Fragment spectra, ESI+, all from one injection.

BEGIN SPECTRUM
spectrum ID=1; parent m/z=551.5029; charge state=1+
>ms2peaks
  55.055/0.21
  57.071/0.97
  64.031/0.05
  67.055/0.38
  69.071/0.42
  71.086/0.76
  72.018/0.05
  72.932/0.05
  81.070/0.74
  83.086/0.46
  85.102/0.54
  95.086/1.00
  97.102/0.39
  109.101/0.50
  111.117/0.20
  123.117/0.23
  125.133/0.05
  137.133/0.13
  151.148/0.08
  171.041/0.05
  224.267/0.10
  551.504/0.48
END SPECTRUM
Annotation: Fragments: 109.101 C8H13+, 95.086 C7H11+, 85.102 C6H13+, 81.070 C6H9+, 71.086 C5H11+, 57.071 C4H9+. Best ion formula, uncertain: C35H67O4+. RT = 365 s

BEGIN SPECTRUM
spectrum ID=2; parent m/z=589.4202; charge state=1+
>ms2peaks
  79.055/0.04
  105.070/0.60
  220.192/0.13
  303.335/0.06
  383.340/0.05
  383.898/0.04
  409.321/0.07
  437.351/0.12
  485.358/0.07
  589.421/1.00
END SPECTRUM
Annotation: Candidate ion formulas, none certain: C34H57N2O6+ 0.34. By mass alone: 105.070 C8H9+. RT = 475 s

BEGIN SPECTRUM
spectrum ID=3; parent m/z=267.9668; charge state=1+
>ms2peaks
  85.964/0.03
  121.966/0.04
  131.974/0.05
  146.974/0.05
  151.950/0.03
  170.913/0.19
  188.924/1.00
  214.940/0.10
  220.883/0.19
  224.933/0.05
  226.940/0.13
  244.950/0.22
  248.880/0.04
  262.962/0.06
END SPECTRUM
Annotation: Reads as inorganic or metal-containing ion. Estimated probability 0.80. RT = 492 s

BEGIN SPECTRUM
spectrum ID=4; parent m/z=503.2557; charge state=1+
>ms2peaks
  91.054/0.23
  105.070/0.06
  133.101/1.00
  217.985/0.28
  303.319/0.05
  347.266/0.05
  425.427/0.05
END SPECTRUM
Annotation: Candidate ion formulas, none certain: C18H39N4O12+ 0.20. By mass alone: 133.101 C10H13+, 105.070 C8H9+, 91.054 C7H7+. RT = 374 s

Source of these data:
Organism or sample type: Escherichia coli
Acquired on: Q Exactive HF
Preparation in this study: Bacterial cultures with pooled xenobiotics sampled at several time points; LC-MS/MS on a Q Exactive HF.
Time: time point 8
Method: Q Exactive HF
Data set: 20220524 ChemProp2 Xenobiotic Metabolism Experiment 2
